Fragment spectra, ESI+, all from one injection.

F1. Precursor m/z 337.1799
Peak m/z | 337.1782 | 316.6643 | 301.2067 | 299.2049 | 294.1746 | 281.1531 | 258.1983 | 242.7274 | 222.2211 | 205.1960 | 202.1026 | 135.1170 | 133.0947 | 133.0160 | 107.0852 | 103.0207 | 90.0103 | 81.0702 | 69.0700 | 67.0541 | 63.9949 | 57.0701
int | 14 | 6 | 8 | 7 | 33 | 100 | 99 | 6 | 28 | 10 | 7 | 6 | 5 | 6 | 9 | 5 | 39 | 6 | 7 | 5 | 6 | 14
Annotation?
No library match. No formula scored well. Precursor loses HNCO to 294.1746. By mass alone: 135.1170 C10H15+, 107.0852 C8H11+, 81.0702 C6H9+, 69.0700 C5H9+, 67.0541 C5H7+, 57.0701 C4H9+. tR 15.3 min.

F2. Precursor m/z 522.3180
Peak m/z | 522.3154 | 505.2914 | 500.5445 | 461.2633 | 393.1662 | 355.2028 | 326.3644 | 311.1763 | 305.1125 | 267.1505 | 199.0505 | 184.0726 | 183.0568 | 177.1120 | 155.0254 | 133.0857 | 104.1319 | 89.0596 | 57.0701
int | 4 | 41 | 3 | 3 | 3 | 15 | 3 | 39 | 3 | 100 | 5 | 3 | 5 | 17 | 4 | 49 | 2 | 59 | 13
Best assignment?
Ion C26H49ClNO7+, likely [M+NH4]+ of C26H45ClO7; structure open. Confidence 0.88. tR 14.9 min.
Peaks:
- 57.0701 = C4H9+
- 155.0254 = C8H8ClO+
- 183.0568 = C10H12ClO+
- 267.1505 = C16H24ClO+
- 505.2914 = C26H46ClO7+ (NH3 lost)
- 522.3154 = C26H49ClNO7+ precursor
Chance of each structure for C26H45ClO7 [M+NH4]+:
- 0.19 CC(C)(C)CC(C)(C)c1ccc(OCCOCCOCCOCCOCCOCCO)c(Cl)c1 (in silico)
- 0.81 something else

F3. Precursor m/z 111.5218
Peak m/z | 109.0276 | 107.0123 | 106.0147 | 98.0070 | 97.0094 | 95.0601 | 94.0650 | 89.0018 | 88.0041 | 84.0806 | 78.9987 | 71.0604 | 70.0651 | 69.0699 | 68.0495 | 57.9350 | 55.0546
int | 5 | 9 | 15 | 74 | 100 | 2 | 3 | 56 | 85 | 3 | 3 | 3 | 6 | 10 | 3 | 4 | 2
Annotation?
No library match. No formula scored well. tR 15.3 min.

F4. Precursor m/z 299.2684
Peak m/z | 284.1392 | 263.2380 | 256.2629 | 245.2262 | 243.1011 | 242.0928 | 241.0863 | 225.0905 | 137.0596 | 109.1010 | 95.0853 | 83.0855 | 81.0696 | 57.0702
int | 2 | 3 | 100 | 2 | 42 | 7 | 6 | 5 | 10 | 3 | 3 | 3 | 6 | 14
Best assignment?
Ion C17H35N2O2+, likely [M+H]+ of C17H34N2O2; structure open. Confidence 0.70. tR 14.9 min.
Peaks:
- 57.0702 = C4H9+
- 81.0696 = C6H9+
- 137.0596 = C8H9O2+ (C9H26N2 lost)
- 256.2629 = C16H34NO+ (HNCO lost)
Chance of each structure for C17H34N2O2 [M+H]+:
- 0.30 N-carbamoylhexadecanamide, CCCCCCCCCCCCCCCC(=O)NC(N)=O
- 0.70 something else

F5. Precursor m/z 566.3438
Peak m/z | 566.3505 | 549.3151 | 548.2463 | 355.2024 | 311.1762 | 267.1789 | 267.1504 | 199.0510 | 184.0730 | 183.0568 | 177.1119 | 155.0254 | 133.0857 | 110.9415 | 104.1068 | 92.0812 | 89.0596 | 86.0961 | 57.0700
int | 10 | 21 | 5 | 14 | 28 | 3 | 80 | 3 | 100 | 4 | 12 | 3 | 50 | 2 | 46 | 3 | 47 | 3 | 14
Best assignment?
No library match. No formula scored well. By mass alone: 133.0857 C6H13O3+, 104.1068 C5H14NO+, 89.0596 C4H9O2+, 57.0700 C4H9+. Possible markers: 133.0857 (polyethylene glycol unit), 104.1068 (choline), 89.0596 (polyethylene glycol unit). tR 14.9 min.

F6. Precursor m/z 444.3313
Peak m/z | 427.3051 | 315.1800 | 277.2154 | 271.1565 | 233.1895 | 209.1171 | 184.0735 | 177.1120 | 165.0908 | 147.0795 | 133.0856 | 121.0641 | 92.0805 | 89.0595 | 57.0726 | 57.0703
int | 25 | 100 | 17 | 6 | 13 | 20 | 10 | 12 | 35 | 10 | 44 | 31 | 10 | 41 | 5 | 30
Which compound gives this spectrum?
[M+NH4]+ of C24H42O6, probably CC(C)(C)CC(C)(C)c1ccc(OCCOCCOCCOCCOCCO)cc1. Class: Benzene and substituted derivatives. Confidence 0.77. tR 14.8 min.
Peaks:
- 57.0703 = C4H9+ (*C(C)(C)C)
- 121.0641 = C8H9O+
- 147.0795 = C10H11O+
- 165.0908 = C10H13O2+
- 184.0735 = C9H12O4+•
- 209.1171 = C12H17O3+
- 233.1895 = C16H25O+ (*CCOc1ccc(C(C)(C)CC(C)(C)C)cc1)
- 315.1800 = C16H27O6+ (*c1ccc(OCCOCCOCCOCCOCCO)cc1)
- 427.3051 = C24H43O6+ (NH3 lost)
Chance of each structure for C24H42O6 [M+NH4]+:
- 0.77 CC(C)(C)CC(C)(C)c1ccc(OCCOCCOCCOCCOCCO)cc1
- 0.23 something else

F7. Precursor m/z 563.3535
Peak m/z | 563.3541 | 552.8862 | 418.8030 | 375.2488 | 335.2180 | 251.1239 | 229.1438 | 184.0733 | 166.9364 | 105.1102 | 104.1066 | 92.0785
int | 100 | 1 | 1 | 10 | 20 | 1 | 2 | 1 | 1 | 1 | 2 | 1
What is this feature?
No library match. Ranked ion formulas (unconfirmed): C27H51N2O10+ (71% of fragment height). By mass alone: 104.1066 C5H14NO+. tR 14.9 min.

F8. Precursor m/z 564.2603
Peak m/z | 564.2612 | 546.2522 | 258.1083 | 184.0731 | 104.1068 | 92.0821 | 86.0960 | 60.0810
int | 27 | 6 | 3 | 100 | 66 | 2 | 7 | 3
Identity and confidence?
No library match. No formula scored well. By mass alone: 104.1068 C5H14NO+, 86.0960 C5H12N+. Possible markers: 104.1068 (choline). tR 15.3 min.

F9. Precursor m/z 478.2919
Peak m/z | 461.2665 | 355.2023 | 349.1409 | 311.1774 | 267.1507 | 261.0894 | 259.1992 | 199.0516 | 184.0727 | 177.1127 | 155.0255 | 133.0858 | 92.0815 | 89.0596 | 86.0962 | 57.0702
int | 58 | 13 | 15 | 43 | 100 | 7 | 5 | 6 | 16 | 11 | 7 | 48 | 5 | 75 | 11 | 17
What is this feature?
Tentative composition C24H45ClNO6+. Confidence 0.71. tR 14.9 min.
Peaks:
- 57.0702 = C4H9+
- 155.0255 = C8H8ClO+
- 184.0727 = C6H15ClNO3+
- 199.0516 = C10H12ClO2+
- 261.0894 = C12H18ClO4+
- 349.1409 = C16H26ClO6+ (C8H19N lost)
- 461.2665 = C24H42ClO6+ (NH3 lost)
Chance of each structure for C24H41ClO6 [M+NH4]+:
- 0.20 CC(C)(C)CC(C)(C)c1ccc(OCCOCCOCCOCCOCCO)c(Cl)c1 (in silico)
- 0.80 something else

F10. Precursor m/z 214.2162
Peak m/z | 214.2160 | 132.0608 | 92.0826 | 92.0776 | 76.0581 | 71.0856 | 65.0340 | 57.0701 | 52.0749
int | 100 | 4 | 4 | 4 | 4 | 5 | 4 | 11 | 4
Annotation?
Tentative composition C13H28NO+. tR 15.0 min.

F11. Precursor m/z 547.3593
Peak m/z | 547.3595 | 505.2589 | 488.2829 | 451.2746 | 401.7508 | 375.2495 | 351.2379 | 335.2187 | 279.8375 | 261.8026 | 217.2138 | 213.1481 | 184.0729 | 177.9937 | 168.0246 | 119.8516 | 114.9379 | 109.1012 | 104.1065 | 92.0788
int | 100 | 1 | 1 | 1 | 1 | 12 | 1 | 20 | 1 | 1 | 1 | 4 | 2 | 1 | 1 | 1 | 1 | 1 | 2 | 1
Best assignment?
Ion C30H52NaO7+, likely [M+Na]+ of C30H52O7; structure open. Another ion of the same compound would help confirm this. Confidence 0.79. tR 15.4 min.
Peaks:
- 109.1012 = C8H13+
- 184.0729 = C9H12O4+•
- 213.1481 = C12H21O3+
- 335.2187 = C18H32NaO4+
- 351.2379 = C17H35O7+ (C13H17Na lost)
- 375.2495 = C21H36NaO4+ (C9H16O3 lost)
- 547.3595 = C30H52NaO7+ precursor

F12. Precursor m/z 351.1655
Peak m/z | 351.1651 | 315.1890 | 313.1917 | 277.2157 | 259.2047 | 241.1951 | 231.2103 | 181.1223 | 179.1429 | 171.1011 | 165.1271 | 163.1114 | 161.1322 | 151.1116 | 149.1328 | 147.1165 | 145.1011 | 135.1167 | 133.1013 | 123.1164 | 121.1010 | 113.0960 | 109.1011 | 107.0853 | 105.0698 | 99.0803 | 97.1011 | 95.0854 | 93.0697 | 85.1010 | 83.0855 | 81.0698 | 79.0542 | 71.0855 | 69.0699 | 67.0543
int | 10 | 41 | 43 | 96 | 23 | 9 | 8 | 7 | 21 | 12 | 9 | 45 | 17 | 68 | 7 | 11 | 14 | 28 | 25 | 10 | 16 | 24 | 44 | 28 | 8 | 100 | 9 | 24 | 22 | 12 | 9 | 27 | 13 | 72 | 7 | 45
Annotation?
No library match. No formula scored well. Precursor loses HCl to 315.1890. By mass alone: 151.1116 C10H15O+, 149.1328 C11H17+, 147.1165 C11H15+, 145.1011 C11H13+, 135.1167 C10H15+, 133.1013 C10H13+, 123.1164 C9H15+, 121.1010 C9H13+, 113.0960 C7H13O+, 109.1011 C8H13+, 107.0853 C8H11+, 105.0698 C8H9+, 99.0803 C6H11O+, 97.1011 C7H13+, 95.0854 C7H11+, 93.0697 C7H9+, 85.1010 C6H13+, 83.0855 C6H11+, 81.0698 C6H9+, 79.0542 C6H7+, 71.0855 C5H11+, 69.0699 C5H9+, 67.0543 C5H7+. tR 14.8 min.

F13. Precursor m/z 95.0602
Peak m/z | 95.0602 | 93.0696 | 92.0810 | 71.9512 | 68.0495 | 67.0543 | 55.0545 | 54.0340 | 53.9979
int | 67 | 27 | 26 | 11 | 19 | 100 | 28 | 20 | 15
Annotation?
Ion C5H7N2+, likely [M+H]+ of C5H6N2; structure open. tR 15.2 min.

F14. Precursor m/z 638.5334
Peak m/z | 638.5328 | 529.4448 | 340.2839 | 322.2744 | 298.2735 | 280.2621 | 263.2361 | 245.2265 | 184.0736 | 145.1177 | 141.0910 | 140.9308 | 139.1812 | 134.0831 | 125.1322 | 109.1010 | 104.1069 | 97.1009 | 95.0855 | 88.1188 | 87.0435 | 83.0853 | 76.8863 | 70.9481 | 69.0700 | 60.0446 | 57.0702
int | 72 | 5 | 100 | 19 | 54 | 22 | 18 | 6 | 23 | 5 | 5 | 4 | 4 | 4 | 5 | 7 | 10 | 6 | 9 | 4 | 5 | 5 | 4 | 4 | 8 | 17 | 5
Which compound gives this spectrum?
Tentative composition C38H72NO6+. Confidence 0.84. tR 15.2 min.
Peaks:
- 57.0702 = C4H9+
- 60.0446 = C2H6NO+
- 69.0700 = C5H9+
- 83.0853 = C6H11+
- 87.0435 = C4H7O2+
- 95.0855 = C7H11+
- 97.1009 = C7H13+
- 104.1069 = C5H14NO+
- 109.1010 = C8H13+
- 125.1322 = C9H17+
- 141.0910 = C8H13O2+
- 184.0736 = C9H12O4+•
- 245.2265 = C18H29+
- 263.2361 = C18H31O+
- 280.2621 = C18H34NO+
- 298.2735 = C18H36NO2+
- 322.2744 = C20H36NO2+
- 340.2839 = C20H38NO3+
- 529.4448 = C31H61O6+ (C7H11N lost)
- 638.5328 = C38H72NO6+ precursor

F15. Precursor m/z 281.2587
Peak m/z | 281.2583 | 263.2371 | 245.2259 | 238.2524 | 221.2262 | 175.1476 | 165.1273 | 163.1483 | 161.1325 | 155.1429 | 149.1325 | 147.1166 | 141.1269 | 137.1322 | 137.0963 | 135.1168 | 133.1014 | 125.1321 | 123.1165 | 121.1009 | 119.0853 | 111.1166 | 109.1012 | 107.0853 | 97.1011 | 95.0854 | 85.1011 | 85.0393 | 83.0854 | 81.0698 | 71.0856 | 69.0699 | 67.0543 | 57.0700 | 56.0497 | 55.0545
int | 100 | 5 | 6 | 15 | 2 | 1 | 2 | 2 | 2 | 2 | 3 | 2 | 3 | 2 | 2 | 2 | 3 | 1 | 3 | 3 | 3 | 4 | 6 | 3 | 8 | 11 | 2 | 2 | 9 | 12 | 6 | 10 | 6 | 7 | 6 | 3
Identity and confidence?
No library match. Ranked ion formulas (unconfirmed): C17H33N2O+ (91% of fragment height). Precursor loses HNCO to 238.2524. By mass alone: 165.1273 C11H17O+, 163.1483 C12H19+, 155.1429 C10H19O+, 149.1325 C11H17+, 141.1269 C9H17O+, 137.1322 C10H17+, 137.0963 C9H13O+, 135.1168 C10H15+, 125.1321 C9H17+, 123.1165 C9H15+, 121.1009 C9H13+, 111.1166 C8H15+, 109.1012 C8H13+, 107.0853 C8H11+, 97.1011 C7H13+, 95.0854 C7H11+, 85.1011 C6H13+, 85.0393 C3H5N2O+, 83.0854 C6H11+, 81.0698 C6H9+, 71.0856 C5H11+, 69.0699 C5H9+, 67.0543 C5H7+, 57.0700 C4H9+, 56.0497 C3H6N+, 55.0545 C4H7+. tR 15.0 min.

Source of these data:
Organism or sample type: Homo sapiens
Preparation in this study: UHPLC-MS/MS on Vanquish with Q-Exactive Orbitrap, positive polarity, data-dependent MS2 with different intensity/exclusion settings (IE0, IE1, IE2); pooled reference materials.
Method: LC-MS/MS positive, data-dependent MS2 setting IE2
Material: serum (reference material SRM 971)
Data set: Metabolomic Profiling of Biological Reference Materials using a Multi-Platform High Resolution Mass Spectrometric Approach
Tags: Metabolomics, Biofluid
Accession: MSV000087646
